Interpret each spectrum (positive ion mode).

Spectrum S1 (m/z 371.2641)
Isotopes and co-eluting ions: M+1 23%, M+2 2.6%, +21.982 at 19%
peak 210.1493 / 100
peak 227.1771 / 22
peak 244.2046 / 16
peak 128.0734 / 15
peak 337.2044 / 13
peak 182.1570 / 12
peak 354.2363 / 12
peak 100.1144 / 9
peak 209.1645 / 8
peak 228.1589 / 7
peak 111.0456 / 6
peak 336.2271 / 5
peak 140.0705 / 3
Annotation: Candidate ion formulas, none certain: C18H35N4O4+ 0.64. The first would be C18H34N4O4 as [M+H]+. Under C18H35N4O4+: main product ions: 244.2046 C12H26N3O2+, 227.1771 C12H23N2O2+, 210.1493 C12H20NO2+, 182.1570 C11H20NO+, 111.0456 C6H7O2+, 100.1144 C6H14N+. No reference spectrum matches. RT = 3.0 min

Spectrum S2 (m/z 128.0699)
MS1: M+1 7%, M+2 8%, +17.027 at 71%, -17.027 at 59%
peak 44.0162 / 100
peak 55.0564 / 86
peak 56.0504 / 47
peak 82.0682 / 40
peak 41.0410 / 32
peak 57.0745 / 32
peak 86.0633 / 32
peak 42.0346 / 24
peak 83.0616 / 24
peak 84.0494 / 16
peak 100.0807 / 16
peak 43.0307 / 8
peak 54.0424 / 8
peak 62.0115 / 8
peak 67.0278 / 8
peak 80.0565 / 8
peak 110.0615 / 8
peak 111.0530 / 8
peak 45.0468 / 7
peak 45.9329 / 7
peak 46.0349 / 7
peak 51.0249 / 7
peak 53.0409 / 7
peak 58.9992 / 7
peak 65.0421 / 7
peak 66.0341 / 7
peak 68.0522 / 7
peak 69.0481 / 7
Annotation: C6H10NO2+; most likely C6H9NO2 as [M+H]+. No structure assigned. Much of the strong signal is not assigned to this ion. RT = 3.0 min

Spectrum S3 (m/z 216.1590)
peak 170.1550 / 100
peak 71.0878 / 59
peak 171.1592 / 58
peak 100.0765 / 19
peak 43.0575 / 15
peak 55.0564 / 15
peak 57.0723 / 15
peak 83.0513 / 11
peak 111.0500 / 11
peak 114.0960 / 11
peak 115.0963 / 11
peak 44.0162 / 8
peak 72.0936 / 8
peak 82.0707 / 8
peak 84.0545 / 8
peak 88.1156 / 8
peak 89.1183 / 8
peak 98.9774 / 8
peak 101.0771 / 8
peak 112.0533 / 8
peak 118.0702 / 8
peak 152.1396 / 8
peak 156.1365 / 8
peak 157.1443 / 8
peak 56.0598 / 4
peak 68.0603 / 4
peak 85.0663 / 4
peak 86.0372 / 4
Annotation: C11H22NO3+; most likely C11H21NO3 as [M+H]+. No structure assigned. Much of the strong signal is not assigned to this ion. RT = 3.0 min

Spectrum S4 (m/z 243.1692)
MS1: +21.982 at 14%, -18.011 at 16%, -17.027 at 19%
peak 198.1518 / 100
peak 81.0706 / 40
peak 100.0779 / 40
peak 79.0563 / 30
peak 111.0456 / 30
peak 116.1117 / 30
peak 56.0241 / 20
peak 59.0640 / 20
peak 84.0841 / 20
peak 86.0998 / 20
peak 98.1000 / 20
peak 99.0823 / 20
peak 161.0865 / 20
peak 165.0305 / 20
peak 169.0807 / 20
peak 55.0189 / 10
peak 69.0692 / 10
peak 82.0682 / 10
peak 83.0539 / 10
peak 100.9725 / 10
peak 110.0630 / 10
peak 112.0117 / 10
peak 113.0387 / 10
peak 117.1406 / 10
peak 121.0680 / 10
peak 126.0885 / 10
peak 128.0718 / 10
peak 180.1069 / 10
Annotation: Tentative composition C12H23N2O3+. This spectrum alone may not be enough to confirm it. RT = 3.0 min.
Fragment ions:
- 55.0189 = C3H3O+
- 69.0692 = C5H9+
- 79.0563 = C6H7+
- 81.0706 = C6H9+
- 99.0823 = C6H11O+
- 100.0779 = C5H10NO+
- 111.0456 = C6H7O2+
- 113.0387 = C9H5+
- 117.1406 = C6H17N2+
- 128.0718 = C6H10NO2+
- 198.1518 = C11H20NO2+

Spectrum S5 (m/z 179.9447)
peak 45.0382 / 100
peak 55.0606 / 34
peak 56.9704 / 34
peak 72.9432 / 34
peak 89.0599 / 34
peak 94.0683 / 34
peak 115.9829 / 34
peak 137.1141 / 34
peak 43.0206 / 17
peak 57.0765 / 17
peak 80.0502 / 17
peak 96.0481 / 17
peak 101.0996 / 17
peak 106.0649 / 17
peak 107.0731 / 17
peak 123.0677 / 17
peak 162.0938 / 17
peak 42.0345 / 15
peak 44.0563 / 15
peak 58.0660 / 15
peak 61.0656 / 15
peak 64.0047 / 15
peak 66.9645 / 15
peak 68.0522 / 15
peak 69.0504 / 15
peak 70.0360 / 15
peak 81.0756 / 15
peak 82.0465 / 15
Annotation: No confident formula. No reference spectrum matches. RT = 3.1 min

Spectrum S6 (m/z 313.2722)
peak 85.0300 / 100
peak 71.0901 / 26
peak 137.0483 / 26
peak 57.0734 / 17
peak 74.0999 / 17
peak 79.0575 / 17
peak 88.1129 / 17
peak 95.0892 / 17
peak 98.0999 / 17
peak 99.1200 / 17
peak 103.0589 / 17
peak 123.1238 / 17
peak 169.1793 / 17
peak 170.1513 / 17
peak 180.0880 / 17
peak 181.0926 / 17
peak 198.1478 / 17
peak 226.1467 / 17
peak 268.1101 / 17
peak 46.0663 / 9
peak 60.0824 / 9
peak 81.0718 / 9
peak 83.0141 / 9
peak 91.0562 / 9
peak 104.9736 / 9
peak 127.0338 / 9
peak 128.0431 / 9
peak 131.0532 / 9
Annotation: Composition C19H37O3+; not identified further. Possibly formed in the source. Much of the strong signal is not assigned to this ion. RT = 3.1 min

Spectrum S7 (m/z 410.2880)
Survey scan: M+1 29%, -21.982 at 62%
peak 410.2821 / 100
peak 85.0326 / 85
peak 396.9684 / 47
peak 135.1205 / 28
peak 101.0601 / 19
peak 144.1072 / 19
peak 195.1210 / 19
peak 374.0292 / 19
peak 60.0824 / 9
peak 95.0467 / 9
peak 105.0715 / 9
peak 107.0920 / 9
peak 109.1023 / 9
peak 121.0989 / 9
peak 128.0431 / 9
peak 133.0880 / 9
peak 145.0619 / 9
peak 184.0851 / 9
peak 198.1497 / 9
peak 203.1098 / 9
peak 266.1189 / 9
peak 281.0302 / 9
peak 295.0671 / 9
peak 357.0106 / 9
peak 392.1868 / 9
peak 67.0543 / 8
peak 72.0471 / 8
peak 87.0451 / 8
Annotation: Small ions: 109.1023 C8H13+, 105.0715 C8H9+, 87.0451 C4H7O2+, 60.0824 C3H10N+. No confident formula. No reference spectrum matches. RT = 3.1 min

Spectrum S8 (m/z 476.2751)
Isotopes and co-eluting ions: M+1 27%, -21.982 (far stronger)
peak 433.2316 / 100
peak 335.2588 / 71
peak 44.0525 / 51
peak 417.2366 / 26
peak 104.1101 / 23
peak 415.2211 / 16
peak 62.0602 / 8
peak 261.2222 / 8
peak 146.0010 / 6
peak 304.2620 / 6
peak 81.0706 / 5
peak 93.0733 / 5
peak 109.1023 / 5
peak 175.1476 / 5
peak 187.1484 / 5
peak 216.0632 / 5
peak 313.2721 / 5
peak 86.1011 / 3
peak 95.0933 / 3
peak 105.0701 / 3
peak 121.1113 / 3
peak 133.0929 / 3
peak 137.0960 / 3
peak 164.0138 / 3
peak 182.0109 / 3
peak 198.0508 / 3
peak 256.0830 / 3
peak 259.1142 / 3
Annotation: Tentative composition C23H43NO7P+. RT = 3.1 min

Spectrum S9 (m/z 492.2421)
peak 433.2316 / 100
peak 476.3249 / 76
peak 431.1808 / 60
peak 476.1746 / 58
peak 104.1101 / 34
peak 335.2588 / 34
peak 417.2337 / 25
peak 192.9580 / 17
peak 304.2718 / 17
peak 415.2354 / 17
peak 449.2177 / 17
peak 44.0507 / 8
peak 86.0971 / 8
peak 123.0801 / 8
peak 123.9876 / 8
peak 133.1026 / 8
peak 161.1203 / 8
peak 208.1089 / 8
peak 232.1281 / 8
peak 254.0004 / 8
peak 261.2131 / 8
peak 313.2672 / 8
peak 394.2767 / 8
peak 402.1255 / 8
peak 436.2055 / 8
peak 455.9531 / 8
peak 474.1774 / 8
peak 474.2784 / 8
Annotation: Small ions: 133.1026 C10H13+, 86.0971 C5H12N+, 44.0507 C2H6N+. No confident formula. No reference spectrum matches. RT = 3.1 min

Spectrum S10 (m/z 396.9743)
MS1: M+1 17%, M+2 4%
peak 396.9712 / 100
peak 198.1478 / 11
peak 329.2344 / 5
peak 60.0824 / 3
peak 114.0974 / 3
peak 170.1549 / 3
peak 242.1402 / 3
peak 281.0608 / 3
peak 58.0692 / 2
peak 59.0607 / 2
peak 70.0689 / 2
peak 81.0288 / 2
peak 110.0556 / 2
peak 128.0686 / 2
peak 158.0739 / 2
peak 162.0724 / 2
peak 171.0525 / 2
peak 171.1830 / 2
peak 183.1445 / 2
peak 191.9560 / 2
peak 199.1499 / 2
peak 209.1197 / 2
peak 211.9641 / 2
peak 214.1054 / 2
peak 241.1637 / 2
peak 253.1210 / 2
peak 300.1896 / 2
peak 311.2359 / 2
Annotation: Small ions: 60.0824 C3H10N+, 59.0607 C2H7N2+. No confident formula. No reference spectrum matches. RT = 3.1 min

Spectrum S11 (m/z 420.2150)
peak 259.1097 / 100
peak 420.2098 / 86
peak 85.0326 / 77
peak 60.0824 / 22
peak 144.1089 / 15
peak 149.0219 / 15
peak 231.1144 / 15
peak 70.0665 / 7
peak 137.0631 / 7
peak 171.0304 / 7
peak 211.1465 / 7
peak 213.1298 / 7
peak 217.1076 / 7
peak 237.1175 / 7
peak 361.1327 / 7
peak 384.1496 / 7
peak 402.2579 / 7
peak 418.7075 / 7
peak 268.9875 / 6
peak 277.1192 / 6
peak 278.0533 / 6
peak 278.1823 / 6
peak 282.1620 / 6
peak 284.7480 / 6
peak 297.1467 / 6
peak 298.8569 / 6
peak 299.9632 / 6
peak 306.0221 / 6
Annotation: Small ions: 70.0665 C4H8N+, 60.0824 C3H10N+. No confident formula. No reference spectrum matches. RT = 3.1 min

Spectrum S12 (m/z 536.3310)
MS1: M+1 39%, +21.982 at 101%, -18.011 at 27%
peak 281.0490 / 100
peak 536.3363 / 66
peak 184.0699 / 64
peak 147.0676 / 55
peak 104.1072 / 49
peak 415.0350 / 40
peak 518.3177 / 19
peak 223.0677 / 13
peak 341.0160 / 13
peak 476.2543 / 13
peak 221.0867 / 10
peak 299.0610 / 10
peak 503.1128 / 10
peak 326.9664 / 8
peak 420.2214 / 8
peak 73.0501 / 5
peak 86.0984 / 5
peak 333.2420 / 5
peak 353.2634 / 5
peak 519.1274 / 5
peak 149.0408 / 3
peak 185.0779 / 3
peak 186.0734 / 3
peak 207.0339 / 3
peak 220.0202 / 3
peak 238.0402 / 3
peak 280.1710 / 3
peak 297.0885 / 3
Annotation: Small ions: 104.1072 C5H14NO+, 86.0984 C5H12N+. No confident formula. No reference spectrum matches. RT = 3.1 min

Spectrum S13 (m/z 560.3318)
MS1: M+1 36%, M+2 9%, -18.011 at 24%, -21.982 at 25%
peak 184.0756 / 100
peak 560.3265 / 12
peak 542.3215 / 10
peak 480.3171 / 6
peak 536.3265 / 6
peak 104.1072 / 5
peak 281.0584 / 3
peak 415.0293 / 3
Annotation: C28H51NO8P+; most likely C28H50NO8P as [M+H]+. No structure assigned. Likely class: Glycerophospholipids. RT = 3.1 min.
Fragment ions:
- 104.1072 = C5H14NO+

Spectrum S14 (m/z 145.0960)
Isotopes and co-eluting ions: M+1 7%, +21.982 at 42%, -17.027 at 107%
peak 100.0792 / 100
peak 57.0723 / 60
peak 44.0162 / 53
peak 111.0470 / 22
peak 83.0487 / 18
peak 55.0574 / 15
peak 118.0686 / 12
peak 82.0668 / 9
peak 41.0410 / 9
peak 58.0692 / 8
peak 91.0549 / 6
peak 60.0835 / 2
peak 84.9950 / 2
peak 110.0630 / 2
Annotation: Composition C6H13N2O2+; not identified further. Much of the strong signal is not assigned to this ion. RT = 3.1 min

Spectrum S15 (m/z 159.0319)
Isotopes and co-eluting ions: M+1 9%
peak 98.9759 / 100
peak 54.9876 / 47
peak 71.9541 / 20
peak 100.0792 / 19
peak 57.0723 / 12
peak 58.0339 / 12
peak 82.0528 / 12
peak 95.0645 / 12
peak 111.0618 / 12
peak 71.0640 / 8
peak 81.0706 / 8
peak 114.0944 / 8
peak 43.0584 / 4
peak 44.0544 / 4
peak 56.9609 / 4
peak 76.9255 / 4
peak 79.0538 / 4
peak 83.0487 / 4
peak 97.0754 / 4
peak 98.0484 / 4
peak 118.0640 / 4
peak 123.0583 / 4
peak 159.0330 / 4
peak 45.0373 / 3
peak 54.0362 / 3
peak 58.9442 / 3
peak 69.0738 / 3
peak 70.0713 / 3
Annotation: Likely inorganic or metal-containing ion. A better scan would help confirm this. RT = 3.1 min

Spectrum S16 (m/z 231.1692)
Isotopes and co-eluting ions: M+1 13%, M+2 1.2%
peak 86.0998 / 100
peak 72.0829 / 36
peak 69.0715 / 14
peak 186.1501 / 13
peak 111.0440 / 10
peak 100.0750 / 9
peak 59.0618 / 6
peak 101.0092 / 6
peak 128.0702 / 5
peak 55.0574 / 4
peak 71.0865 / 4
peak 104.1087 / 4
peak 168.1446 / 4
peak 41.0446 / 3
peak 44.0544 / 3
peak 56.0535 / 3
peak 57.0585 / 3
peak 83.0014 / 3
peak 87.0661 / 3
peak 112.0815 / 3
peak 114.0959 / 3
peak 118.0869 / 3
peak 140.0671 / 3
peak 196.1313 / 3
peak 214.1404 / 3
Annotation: C11H23N2O3+; most likely C11H22N2O3 as [M+H]+. No structure assigned. Much of the strong signal is not assigned to this ion. RT = 3.1 min

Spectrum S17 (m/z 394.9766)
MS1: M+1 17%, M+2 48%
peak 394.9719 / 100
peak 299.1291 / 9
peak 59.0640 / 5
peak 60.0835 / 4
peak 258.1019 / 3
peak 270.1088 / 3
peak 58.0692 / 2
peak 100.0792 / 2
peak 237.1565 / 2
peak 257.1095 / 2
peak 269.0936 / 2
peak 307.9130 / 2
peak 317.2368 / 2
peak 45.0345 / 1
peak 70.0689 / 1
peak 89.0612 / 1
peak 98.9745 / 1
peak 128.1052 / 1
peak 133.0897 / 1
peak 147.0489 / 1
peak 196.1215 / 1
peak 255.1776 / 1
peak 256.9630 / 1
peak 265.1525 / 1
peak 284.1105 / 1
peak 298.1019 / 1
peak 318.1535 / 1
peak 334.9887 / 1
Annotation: Small ions: 89.0612 C4H9O2+, 45.0345 C2H5O+. No confident formula. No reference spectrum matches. RT = 3.1 min

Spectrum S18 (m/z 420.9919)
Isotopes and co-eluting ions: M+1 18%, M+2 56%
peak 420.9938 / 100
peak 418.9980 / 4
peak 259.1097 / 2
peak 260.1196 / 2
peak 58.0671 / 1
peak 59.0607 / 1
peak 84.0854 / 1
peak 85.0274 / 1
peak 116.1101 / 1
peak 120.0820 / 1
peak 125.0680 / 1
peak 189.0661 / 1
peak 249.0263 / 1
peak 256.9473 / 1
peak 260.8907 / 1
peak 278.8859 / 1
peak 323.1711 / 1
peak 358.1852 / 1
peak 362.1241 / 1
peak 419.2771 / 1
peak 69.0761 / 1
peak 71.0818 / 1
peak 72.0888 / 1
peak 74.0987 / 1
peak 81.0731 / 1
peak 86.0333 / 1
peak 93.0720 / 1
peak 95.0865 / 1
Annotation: Small ions: 120.0820 C8H10N+, 95.0865 C7H11+, 93.0720 C7H9+, 59.0607 C2H7N2+, 58.0671 C3H8N+. No confident formula. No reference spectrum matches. RT = 3.1 min

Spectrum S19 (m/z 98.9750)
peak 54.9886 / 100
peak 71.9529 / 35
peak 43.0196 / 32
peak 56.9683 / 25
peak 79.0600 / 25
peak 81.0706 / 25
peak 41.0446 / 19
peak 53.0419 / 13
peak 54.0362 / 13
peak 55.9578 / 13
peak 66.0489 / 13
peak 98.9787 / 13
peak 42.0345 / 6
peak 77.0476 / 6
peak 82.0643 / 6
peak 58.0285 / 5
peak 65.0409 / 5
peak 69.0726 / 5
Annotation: No confident formula. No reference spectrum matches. RT = 3.1 min

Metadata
Organism or sample type: Haliotis discus hannai
Acquired on: ABI Sciex 5600 TripleTOF
Study design: Juvenile Pacific abalone were acclimated at 10 °C or 30 °C for 62 days, then exposed to acute 31 °C heat stress. Hepatopancreas metabolomes were compared before and after heat exposure to study metabolic adaptation to heat.
Treatment: 31 °C acute heat for 3 hours
Method: positive ion mode, HILIC
Acclimation: 30 °C for 62 days
Material: hepatopancreas
This injection: chromatography: HILIC; Acquity UPLC BEH Amide (100 x 2.1mm, 1.7µm)
Study: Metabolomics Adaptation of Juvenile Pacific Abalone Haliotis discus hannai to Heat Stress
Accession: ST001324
